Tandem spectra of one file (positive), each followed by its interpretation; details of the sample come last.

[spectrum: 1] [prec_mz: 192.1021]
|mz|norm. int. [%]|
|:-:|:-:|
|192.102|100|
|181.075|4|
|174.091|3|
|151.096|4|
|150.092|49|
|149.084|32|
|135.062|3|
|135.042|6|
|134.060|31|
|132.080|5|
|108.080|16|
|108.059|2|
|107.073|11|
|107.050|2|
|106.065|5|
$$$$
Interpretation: Composition C11H14NO2+; not identified further. A better scan would help confirm this. RT 2.7 min.
Peak formulas, by exact mass: 192.102 C11H14NO2+ (precursor); 174.091 C11H12NO+; 149.084 C9H11NO+•; 134.060 C8H8NO+; 108.080 C7H10N+; 107.073 C7H9N+•; 107.050 C7H7O+; 106.065 C7H8N+

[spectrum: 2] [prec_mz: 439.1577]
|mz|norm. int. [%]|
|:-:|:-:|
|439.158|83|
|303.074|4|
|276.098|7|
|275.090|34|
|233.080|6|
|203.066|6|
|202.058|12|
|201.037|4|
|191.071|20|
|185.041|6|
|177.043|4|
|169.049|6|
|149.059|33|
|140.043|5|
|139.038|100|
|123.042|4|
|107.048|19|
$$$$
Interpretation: Likely formula C19H28O10 ([M+Na]+, ion C19H28NaO10+). A better scan would help confirm this. RT 3.0 min.
Possible structures for C19H28O10 [M+Na]+ (probability): COc1cc(C=CCO)ccc1OC(CO)COC1OC(CO)C(O)C(O)C1O, p=0.26; other, p=0.74
Peak formulas, by exact mass: 439.158 C19H28NaO10+ (precursor); 275.090 C13H16NaO5+; 233.080 C13H13O4+; 191.071 C11H11O3+; 185.041 C6H10NaO5+; 169.049 C8H9O4+; 139.038 C7H7O3+; 123.042 C5H8NaO2+; 107.048 C7H7O+

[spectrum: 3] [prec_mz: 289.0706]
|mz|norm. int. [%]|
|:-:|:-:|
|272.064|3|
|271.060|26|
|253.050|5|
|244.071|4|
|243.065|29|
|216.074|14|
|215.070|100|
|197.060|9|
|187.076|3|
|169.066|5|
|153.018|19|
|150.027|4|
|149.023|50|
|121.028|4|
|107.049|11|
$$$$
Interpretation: [M+H]+ of C15H12O6; probably Dihydrokaempferol, O=C1c2c(O)cc(O)cc2OC(c2ccc(O)cc2)C1O or a near isomer. RT 3.1 min.
Peak formulas, by exact mass: 271.060 C15H11O5+; 253.050 C15H9O4+; 243.065 C14H11O4+; 215.070 C13H11O3+; 197.060 C13H9O2+; 169.066 C12H9O+; 153.018 C7H5O4+; 149.023 C8H5O3+; 121.028 C7H5O2+; 107.049 C7H7O+

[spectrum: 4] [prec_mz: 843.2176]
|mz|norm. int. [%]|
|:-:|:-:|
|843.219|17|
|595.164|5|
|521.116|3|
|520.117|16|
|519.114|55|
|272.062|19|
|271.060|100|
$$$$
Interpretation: Likely formula C36H42O23 ([M+H]+, ion C36H43O23+). RT 3.3 min.
Peak formulas, by exact mass: 843.219 C36H43O23+ (precursor); 595.164 C27H31O15+; 519.114 C24H23O13+; 271.060 C15H11O5+

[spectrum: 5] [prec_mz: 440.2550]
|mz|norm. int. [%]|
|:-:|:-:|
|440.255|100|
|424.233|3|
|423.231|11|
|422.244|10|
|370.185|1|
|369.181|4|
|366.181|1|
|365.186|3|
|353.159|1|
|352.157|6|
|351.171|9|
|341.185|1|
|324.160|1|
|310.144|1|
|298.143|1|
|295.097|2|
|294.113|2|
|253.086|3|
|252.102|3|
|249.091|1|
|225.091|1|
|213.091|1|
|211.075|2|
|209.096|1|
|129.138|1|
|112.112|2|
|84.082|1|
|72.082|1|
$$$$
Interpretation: Likely formula C25H33N3O4 ([M+H]+, ion C25H34N3O4+). RT 3.4 min.
Possible structures for C25H33N3O4 [M+H]+ (probability): O=C1CCC2(C=CC(=O)NCCCCNCCCNC(=O)C=Cc3ccc(O)c2c3)CC1, p=0.12; O=C1CCC23C=CC(=O)NCCCCNCCCNC(=O)CCc4ccc(c2c4)OC3C1 (in silico), p=0.11; O=C1C=Cc2ccc3c(c2)C2(C=CC(=O)NCCCNCCCCN1)CCC(O)CC2O3 (in silico), p=0.03; other, p=0.74
Peak formulas, by exact mass: 440.255 C25H34N3O4+ (precursor); 422.244 C25H32N3O3+; 369.181 C21H25N2O4+; 366.181 C21H24N3O3+; 365.186 C22H25N2O3+; 351.171 C21H23N2O3+; 341.185 C20H25N2O3+; 324.160 C20H22NO3+; 310.144 C19H20NO3+; 298.143 C18H20NO3+; 295.097 C18H15O4+; 294.113 C18H16NO3+; 253.086 C16H13O3+; 252.102 C16H14NO2+; 249.091 C17H13O2+; 225.091 C15H13O2+; 213.091 C14H13O2+; 211.075 C14H11O2+; 209.096 C15H13O+; 129.138 C7H17N2+; 112.112 C7H14N+; 84.082 C5H10N+

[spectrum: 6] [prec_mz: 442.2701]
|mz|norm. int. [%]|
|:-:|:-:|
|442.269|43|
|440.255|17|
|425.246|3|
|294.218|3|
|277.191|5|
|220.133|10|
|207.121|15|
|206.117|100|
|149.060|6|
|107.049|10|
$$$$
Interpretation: Likely formula C25H35N3O4 ([M+H]+, ion C25H36N3O4+). RT 3.6 min.
Possible structures for C25H35N3O4 [M+H]+ (probability): NCCCCN(CCCNC(=O)CCc1ccc(O)cc1)C(=O)CCc1ccc(O)cc1 (in silico), p=0.11; O=C(CCc1ccc(O)cc1)NCCCCNCCCNC(=O)CCc1ccc(O)cc1 (in silico), p=0.05; other, p=0.84
Peak formulas, by exact mass: 442.269 C25H36N3O4+ (precursor); 277.191 C16H25N2O2+; 220.133 C13H18NO2+; 206.117 C12H16NO2+; 149.060 C9H9O2+; 107.049 C7H7O+

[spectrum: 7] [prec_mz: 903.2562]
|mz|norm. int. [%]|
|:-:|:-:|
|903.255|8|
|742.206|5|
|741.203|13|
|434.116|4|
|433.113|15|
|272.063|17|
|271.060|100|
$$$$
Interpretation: Likely formula C42H47O22 ([M]+, ion C42H47O22+). RT 3.8 min.
Possible structures (probability): O=C(C=Cc1ccc(O)cc1)OCC1OC(Oc2cc3c(OC4OC(CO)C(O)C(O)C4O)cc(=O)cc-3oc2-c2ccc(O)cc2)C(OC2OC(CO)C(O)C(O)C2O)C(O)C1O as [M+H]+, p=0.05; O=C(C=Cc1ccc(O)cc1)OCC1OC(OC2C(Oc3cc4c(OC5OC(CO)C(O)C(O)C5O)cc(O)cc4[o+]c3-c3ccc(O)cc3)OC(CO)C(O)C2O)C(O)C(O)C1O as [M]+, p=0.05; other, p=0.90
Peak formulas, by exact mass: 903.255 C42H47O22+ (precursor); 741.203 C36H37O17+; 433.113 C21H21O10+; 271.060 C15H11O5+

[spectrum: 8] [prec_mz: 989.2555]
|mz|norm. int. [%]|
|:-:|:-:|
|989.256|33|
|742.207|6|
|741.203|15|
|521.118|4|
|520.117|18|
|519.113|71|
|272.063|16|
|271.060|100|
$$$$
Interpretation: Composition C45H49O25+; not identified further. RT 3.8 min.
Possible structures (probability): O=C(O)CC(=O)OCC1OC(Oc2cc(=O)cc3oc(-c4ccc(O)cc4)c(OC4OC(COC(=O)C=Cc5ccc(O)cc5)C(O)C(O)C4OC4OC(CO)C(O)C(O)C4O)cc2-3)C(O)C(O)C1O as [M+H]+, p=0.29; COc1cc(C=CC(=O)OCC2OC(Oc3cc4c(OC5OC(COC(=O)CC(=O)O)C(O)C(O)C5O)cc(=O)cc-4oc3-c3ccc(O)cc3)C(OC3OCC(O)C(O)C3O)C(O)C2O)ccc1O as [M+H]+, p=0.05; O=C(O)CC(=O)OCC1OC(Oc2cc(O)cc3[o+]c(-c4ccc(O)cc4)c(OC4OC(CO)C(O)C(O)C4OC4OC(COC(=O)C=Cc5ccc(O)cc5)C(O)C(O)C4O)cc23)C(O)C(O)C1O as [M]+ (in silico), p=0.04; other, p=0.62
Peak formulas, by exact mass: 989.256 C45H49O25+ (precursor); 741.203 C36H37O17+; 519.113 C24H23O13+; 271.060 C15H11O5+

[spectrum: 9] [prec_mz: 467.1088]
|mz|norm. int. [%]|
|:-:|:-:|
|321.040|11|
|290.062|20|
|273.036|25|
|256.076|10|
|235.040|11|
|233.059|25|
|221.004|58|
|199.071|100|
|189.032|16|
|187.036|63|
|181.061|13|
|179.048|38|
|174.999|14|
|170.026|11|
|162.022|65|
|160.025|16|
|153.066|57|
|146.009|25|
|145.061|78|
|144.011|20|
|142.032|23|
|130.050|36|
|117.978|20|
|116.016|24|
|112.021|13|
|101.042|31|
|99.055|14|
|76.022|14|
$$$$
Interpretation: Fragments with one fitting formula: 153.066 C7H9N2O2+, 145.061 C5H9N2O3+, 130.050 C5H8NO3+, 99.055 C4H7N2O+. Tentative formulas, best first: C24H23N2O4S2+, score 0.16. RT 3.9 min.

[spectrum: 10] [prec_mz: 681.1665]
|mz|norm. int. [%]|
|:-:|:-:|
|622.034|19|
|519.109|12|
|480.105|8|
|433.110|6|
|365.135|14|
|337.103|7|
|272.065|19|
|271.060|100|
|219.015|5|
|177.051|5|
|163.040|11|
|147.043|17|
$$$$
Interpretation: Tentatively Pelargonidin 3-(6''-malonylglucoside)-5-glucoside, O=C(O)CC(=O)OCC1OC(Oc2cc3c(OC4OC(CO)C(O)C(O)C4O)cc(O)cc3[o+]c2-c2ccc(O)cc2)C(O)C(O)C1O or a related isomer (C30H33O18, [M]+). RT 3.9 min.
Peak formulas, by exact mass: 271.060 C15H11O5+; 163.040 C9H7O3+; 147.043 C9H7O2+

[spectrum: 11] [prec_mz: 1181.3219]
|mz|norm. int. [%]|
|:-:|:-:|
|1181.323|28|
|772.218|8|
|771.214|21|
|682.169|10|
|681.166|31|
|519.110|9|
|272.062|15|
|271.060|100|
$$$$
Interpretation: Likely formula C52H60O31 ([M+H]+, ion C52H61O31+). Likely class: Flavonoids. RT 3.9 min.
Possible structures for C52H60O31 [M+H]+ (probability): COc1cc(C=CC(=O)OCC2OC(Oc3cc4c(OC5OC(COC(=O)CC(=O)O)C(OC6OC(CO)C(O)C(O)C6O)C(O)C5O)cc(=O)cc-4oc3-c3ccc(O)cc3)C(OC3OC(CO)C(O)C(O)C3O)C(O)C2O)ccc1O, p=0.44; other, p=0.56
Peak formulas, by exact mass: 1181.323 C52H61O31+ (precursor); 771.214 C37H39O18+; 681.166 C30H33O18+; 271.060 C15H11O5+

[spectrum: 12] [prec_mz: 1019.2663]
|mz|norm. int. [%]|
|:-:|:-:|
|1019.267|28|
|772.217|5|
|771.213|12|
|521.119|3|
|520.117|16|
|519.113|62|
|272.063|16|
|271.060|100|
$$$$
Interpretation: Composition C46H51O26+; not identified further. Likely class: Flavonoids. RT 4.0 min.
Possible structures for C46H50O26 [M+H]+ (probability): COc1cc(C=CC(=O)OCC2OC(Oc3cc4c(OC5OC(COC(=O)CC(=O)O)C(O)C(O)C5O)cc(=O)cc-4oc3-c3ccc(O)cc3)C(OC3OC(CO)C(O)C(O)C3O)C(O)C2O)ccc1O, p=0.30; COc1cc(C=CC(=O)OCC2OC(OC3C(Oc4cc5c(OC6OC(COC(=O)CC(=O)O)C(O)C(O)C6O)cc(=O)cc-5oc4-c4ccc(O)cc4)OC(CO)C(O)C3O)C(O)C(O)C2O)ccc1O, p=0.20; other, p=0.50
Peak formulas, by exact mass: 1019.267 C46H51O26+ (precursor); 771.213 C37H39O18+; 519.113 C24H23O13+; 271.060 C15H11O5+

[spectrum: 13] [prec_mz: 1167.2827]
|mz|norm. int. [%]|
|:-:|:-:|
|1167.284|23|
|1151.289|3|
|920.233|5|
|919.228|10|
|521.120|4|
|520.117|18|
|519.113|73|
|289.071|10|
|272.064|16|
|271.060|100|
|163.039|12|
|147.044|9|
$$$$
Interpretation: Ion formula probably C54H55O29+. RT 4.0 min.
Possible structures for C54H54O29 [M+H]+ (probability): O=C(O)CC(=O)OCC1OC(Oc2cc(=O)cc3oc(-c4ccc(O)cc4)c(OC4OC(COC(=O)C=Cc5ccc(O)c(O)c5)C(O)C(O)C4OC4OC(COC(=O)C=Cc5ccc(O)c(O)c5)C(O)C(O)C4O)cc2-3)C(O)C(O)C1O, p=0.10; other, p=0.90
Peak formulas, by exact mass: 1167.284 C54H55O29+ (precursor); 919.228 C45H43O21+; 519.113 C24H23O13+; 289.071 C15H13O6+; 271.060 C15H11O5+; 163.039 C9H7O3+; 147.044 C9H7O2+

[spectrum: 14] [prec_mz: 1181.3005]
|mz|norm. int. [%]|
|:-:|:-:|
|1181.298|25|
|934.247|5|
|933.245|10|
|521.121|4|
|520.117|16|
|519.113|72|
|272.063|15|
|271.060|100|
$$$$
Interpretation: Likely formula C55H57O29 ([M]+, ion C55H57O29+). Likely class: Flavonoids. RT 4.2 min.
Possible structures (probability): COc1cc(C=CC(=O)OCC2OC(Oc3cc4c(OC5OC(COC(=O)CC(=O)O)C(O)C(O)C5O)cc(O)cc4[o+]c3-c3ccc(O)cc3)C(OC3OC(COC(=O)C=Cc4ccc(O)c(O)c4)C(O)C(O)C3O)C(O)C2O)ccc1O as [M]+, p=0.30; COc1cc(C=CC(=O)OC2C(OC3C(Oc4cc5c(OC6OC(COC(=O)CC(=O)O)C(O)C(O)C6O)cc(=O)cc-5oc4-c4ccc(O)cc4)OC(COC(=O)C=Cc4ccc(O)c(O)c4)C(O)C3O)OCC(O)C2O)cc(OC)c1O as [M+H]+, p=0.13; COc1cc(C=CC(=O)OCC2OC(OC3C(Oc4cc5c(OC6OC(COC(=O)CC(=O)O)C(O)C(O)C6O)cc(O)cc5[o+]c4-c4ccc(O)cc4)OC(COC(=O)C=Cc4ccc(O)c(O)c4)C(O)C3O)C(O)C(O)C2O)ccc1O as [M]+ (in silico), p=0.04; other, p=0.53
Peak formulas, by exact mass: 1181.298 C55H57O29+ (precursor); 519.113 C24H23O13+; 271.060 C15H11O5+

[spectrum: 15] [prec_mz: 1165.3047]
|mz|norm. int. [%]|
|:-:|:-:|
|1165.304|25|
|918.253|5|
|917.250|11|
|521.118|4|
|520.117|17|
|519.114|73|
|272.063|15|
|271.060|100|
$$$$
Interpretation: Likely formula C55H57O28 ([M]+, ion C55H57O28+). RT 4.3 min.
Possible structures (probability): COc1cc(C=CC(=O)OCC2OC(Oc3cc4c(OC5OC(COC(=O)CC(=O)O)C(O)C(O)C5O)cc(O)cc4[o+]c3-c3ccc(O)cc3)C(OC3OC(COC(=O)C=Cc4ccc(O)cc4)C(O)C(O)C3O)C(O)C2O)ccc1O as [M]+, p=0.16; COc1cc(C=CC(=O)OCC2OC(Oc3cc4c(OC5OC(COC(=O)CC(=O)O)C(O)C(O)C5O)cc(=O)cc-4oc3-c3ccc(O)cc3)C(OC3OCC(O)C(O)C3OC(=O)C=Cc3ccc(O)c(OC)c3)C(O)C2O)ccc1O as [M+H]+, p=0.06; other, p=0.78
Peak formulas, by exact mass: 1165.304 C55H57O28+ (precursor); 917.250 C46H45O20+; 519.114 C24H23O13+; 271.060 C15H11O5+

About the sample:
Source given for the study: food metagenome
Acquired on: maXis
Run details: extract: ethanol; method: C18 RP-UHPLC, positive mode, Bruker maXis Impact; material: radish root; food type: Radish_raw; setting: food
Dataset: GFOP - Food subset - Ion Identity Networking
Keywords: GFOP, Food, FoodOmics, untargeted metabolomics
